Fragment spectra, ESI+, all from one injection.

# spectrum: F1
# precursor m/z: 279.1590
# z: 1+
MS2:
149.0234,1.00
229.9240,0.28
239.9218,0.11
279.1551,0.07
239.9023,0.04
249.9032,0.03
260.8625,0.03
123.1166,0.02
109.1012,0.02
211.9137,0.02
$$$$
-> [M+H]+ of C16H22O4; a weak lead is Dibutyl phthalate, CCCCOC(=O)c1ccccc1C(=O)OCCCC or something close to it. Observed at 3.4 min.
Fragment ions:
149.0234 C8H5O3+
Ranked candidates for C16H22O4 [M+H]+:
Dibutyl phthalate, CCCCOC(=O)c1ccccc1C(=O)OCCCC, p=60%
something else, p=40%

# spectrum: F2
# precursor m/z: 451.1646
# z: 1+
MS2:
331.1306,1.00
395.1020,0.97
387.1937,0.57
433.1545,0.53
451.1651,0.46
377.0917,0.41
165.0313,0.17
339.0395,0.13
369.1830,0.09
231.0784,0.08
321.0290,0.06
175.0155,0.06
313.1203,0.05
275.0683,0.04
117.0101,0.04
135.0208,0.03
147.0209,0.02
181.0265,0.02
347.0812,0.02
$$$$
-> Precursor loses H2O to 433.1545, C4H8 to 395.1020. Tentative formulas, best first: C19H33O8P2+, score 0.16. Observed at 3.5 min.

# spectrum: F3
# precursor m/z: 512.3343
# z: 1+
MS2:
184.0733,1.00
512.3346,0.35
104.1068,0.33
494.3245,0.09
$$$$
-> A weak lead: LPC 16:0;O, C24H50NO8P, [M+H]+. Observed at 3.5 min.
Fragment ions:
512.3346 C24H51NO8P+ (precursor)
494.3245 C24H49NO7P+
184.0733 C5H15NO4P+
104.1068 C5H14NO+

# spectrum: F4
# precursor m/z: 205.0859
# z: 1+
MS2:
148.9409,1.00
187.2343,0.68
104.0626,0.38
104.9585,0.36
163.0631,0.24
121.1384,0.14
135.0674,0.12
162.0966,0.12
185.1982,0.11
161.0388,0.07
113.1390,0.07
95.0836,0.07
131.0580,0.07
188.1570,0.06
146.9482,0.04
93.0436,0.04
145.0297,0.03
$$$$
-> Tentative composition C12H13O3+. This scan alone may not settle the call. Much of the strong signal is not assigned to this ion. Observed at 3.6 min.

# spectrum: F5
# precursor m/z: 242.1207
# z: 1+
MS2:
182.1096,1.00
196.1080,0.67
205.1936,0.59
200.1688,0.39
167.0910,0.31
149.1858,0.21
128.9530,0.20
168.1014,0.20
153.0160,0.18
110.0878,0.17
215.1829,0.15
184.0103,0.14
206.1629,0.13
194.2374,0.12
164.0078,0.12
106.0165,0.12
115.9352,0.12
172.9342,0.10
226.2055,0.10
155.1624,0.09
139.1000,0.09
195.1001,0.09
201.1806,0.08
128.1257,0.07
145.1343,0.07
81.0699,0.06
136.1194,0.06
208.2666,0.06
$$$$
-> Tentative composition C12H20NO2S+. This scan alone may not settle the call. Much of the strong signal is not assigned to this ion. Observed at 3.6 min.

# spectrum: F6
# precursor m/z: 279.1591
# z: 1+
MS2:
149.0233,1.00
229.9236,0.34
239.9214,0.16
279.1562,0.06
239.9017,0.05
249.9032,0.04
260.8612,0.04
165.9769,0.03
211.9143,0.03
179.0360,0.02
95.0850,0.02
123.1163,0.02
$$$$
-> [M+H]+ of C16H22O4; a weak lead is Dibutyl phthalate, CCCCOC(=O)c1ccccc1C(=O)OCCCC or something close to it. Observed at 3.6 min.
Fragment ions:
279.1562 C16H23O4+ (precursor)
149.0233 C8H5O3+
Ranked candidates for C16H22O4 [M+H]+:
Dibutyl phthalate, CCCCOC(=O)c1ccccc1C(=O)OCCCC, p=61%
something else, p=39%

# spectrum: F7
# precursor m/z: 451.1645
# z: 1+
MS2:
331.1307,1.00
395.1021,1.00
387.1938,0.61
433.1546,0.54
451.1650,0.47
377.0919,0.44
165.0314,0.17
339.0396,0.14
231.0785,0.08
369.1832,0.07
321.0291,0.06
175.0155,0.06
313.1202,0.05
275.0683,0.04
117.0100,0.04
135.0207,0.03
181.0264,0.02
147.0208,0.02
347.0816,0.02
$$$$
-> Precursor loses H2O to 433.1546, C4H8 to 395.1021. Tentative formulas, best first: C19H33O8P2+, score 0.32. Observed at 3.6 min.

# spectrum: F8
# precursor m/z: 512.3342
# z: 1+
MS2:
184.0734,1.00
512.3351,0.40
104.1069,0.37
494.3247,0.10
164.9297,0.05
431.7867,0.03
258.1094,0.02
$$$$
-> A weak lead: LPC 16:0;O, C24H50NO8P, [M+H]+. Observed at 3.7 min.
Fragment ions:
512.3351 C24H51NO8P+ (precursor)
494.3247 C24H49NO7P+
184.0734 C5H15NO4P+
104.1069 C5H14NO+

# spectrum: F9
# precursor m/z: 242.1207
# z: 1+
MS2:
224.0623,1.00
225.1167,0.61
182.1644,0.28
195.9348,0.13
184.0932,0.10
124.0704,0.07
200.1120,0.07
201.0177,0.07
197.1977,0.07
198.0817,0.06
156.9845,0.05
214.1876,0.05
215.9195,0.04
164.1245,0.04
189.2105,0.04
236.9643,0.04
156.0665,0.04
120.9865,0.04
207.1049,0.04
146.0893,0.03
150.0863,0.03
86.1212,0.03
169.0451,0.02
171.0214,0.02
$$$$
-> Tentative composition C12H20NO2S+. This scan alone may not settle the call. Much of the strong signal is not assigned to this ion. Observed at 3.8 min.

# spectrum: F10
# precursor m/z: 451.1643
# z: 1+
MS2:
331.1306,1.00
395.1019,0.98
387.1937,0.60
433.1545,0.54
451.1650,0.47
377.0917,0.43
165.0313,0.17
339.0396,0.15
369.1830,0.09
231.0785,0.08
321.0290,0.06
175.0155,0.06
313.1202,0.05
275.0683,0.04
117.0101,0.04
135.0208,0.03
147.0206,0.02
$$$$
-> Precursor loses H2O to 433.1545, C4H8 to 395.1019. Tentative formulas, best first: C19H33O8P2+, score 0.36. Observed at 3.8 min.

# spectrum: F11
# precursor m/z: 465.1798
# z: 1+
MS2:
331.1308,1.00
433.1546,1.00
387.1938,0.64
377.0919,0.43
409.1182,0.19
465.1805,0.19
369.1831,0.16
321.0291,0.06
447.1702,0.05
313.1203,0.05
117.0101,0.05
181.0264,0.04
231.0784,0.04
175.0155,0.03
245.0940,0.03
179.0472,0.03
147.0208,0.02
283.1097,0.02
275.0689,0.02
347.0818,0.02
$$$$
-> Precursor loses CH4O to 433.1546, C4H8 to 409.1182. Tentative formulas, best first: C20H35O8P2+, score 0.40. Observed at 3.8 min.

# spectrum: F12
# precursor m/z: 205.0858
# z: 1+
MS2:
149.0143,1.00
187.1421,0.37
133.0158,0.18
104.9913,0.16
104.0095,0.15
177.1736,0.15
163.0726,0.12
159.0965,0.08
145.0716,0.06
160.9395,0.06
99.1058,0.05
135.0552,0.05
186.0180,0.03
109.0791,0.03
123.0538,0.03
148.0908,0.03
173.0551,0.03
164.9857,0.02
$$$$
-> Tentative composition C12H13O3+. This scan alone may not settle the call. Much of the strong signal is not assigned to this ion. Observed at 3.9 min.

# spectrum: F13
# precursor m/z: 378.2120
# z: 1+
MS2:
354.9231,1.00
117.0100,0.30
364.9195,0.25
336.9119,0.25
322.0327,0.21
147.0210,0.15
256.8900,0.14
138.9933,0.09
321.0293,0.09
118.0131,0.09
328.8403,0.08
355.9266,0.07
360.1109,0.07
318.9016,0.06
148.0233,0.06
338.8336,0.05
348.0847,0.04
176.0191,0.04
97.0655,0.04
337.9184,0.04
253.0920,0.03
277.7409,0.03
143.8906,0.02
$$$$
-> Tentative composition C17H32NO8+. This scan alone may not settle the call. Observed at 3.9 min.

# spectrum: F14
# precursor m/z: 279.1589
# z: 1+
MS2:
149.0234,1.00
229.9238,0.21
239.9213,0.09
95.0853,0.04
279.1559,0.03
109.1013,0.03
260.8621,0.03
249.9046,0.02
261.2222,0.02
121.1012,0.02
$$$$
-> C16H23O4+; most likely C16H22O4 as [M+H]+. No structure assigned. This scan alone may not settle the call. Observed at 3.9 min.
Fragment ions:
279.1559 C16H23O4+ (precursor)
149.0234 C8H5O3+
Ranked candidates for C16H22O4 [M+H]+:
Dibutyl phthalate, CCCCOC(=O)c1ccccc1C(=O)OCCCC, p=45%
Diisobutyl phthalate, CC(C)COC(=O)c1ccccc1C(=O)OCC(C)C, p=5%
something else, p=50%

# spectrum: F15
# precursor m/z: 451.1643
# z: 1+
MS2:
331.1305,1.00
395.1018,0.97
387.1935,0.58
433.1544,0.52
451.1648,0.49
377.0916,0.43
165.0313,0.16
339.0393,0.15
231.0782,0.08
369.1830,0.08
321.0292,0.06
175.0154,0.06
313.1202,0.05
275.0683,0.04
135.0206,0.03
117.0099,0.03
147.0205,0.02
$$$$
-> Precursor loses H2O to 433.1544, C4H8 to 395.1018. Tentative formulas, best first: C19H33O8P2+, score 0.38. Observed at 4.0 min.

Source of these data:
Organism: Homo sapiens
MS platform: LTQ Velos ETD
Clinical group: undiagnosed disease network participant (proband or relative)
Material: blood plasma
Method: LC-MS/MS lipidomics positive mode
Title: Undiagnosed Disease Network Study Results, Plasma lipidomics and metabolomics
